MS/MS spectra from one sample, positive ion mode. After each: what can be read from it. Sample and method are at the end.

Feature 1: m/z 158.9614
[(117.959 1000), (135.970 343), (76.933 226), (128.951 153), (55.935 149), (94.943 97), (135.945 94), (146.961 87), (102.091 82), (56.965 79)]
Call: Reads as inorganic or metal-containing ion. Eluted at 4.6 min.

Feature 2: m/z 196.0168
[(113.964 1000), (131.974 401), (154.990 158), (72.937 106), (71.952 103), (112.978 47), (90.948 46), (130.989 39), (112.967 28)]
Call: Reads as inorganic or metal-containing ion. Eluted at 4.6 min.

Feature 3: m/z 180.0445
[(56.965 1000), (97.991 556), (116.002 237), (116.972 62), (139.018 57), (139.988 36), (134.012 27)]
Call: Reads as calcium adduct ion (CaC6H10N3O+). Eluted at 4.6 min.

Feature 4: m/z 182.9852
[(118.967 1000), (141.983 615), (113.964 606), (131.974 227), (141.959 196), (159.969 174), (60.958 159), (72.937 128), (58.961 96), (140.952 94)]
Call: Reads as inorganic or metal-containing ion. Eluted at 4.6 min.

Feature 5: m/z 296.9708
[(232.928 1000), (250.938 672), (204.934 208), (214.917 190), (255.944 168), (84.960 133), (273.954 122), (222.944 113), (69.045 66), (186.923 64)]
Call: Reads as inorganic or metal-containing ion. Eluted at 4.6 min.

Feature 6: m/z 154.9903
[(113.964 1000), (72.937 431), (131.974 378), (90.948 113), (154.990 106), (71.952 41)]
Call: Reads as inorganic or metal-containing ion. Eluted at 4.6 min.

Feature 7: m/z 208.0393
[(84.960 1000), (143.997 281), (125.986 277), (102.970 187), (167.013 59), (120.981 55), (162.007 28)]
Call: Reads as calcium adduct ion (CaC7H10N3O2+). Eluted at 4.6 min.

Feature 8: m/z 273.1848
[(273.185 1000) "C18H25O2+ precursor", (209.951 381), (145.101 370) "C11H13+", (161.096 147) "C11H13O+", (255.173 142), (171.117 119) "C13H15+", (157.102 111) "C12H13+", (208.955 101), (159.117 100) "C12H15+", (131.086 93) "C10H11+"]
Call: Ion formula probably C18H25O2+. Eluted at 4.6 min.

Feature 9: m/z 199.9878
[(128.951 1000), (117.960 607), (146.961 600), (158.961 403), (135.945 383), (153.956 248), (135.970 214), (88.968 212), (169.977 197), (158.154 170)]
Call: Reads as inorganic or metal-containing ion. Eluted at 4.6 min.

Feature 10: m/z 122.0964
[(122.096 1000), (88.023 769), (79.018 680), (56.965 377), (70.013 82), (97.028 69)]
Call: Ion formula probably C8H12N+. This spectrum alone may not be enough to confirm it. Much of the strong signal is not assigned to this ion. Eluted at 4.6 min.

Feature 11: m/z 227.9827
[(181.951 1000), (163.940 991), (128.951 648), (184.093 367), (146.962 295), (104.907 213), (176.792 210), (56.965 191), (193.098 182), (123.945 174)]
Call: Reads as inorganic or metal-containing ion. Eluted at 4.7 min.

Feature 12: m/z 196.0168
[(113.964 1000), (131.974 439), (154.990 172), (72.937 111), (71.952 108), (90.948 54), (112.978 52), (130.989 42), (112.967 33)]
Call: Reads as inorganic or metal-containing ion. Eluted at 4.7 min.

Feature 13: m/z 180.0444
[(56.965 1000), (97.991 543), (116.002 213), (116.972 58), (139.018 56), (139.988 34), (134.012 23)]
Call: Reads as calcium adduct ion (CaC6H10N3O+). Eluted at 4.7 min.

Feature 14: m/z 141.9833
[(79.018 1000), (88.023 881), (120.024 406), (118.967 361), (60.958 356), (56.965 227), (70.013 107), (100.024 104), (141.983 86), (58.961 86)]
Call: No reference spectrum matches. Formula: undetermined. Fragments with one fitting formula: 79.018 C5H3O+. Eluted at 4.7 min.

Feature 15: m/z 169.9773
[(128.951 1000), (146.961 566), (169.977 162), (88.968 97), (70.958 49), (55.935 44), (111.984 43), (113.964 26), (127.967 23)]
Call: Reads as inorganic or metal-containing ion. Eluted at 4.7 min.

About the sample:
Organism listed for the study: Mammalia
Instrument: Q Exactive
Study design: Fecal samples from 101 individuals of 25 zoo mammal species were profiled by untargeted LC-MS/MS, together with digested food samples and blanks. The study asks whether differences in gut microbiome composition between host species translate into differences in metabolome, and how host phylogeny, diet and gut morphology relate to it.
Extract: 50% methanol
Method: LC-MS/MS, Q Exactive, DDA
Material: in vitro digested food
Project: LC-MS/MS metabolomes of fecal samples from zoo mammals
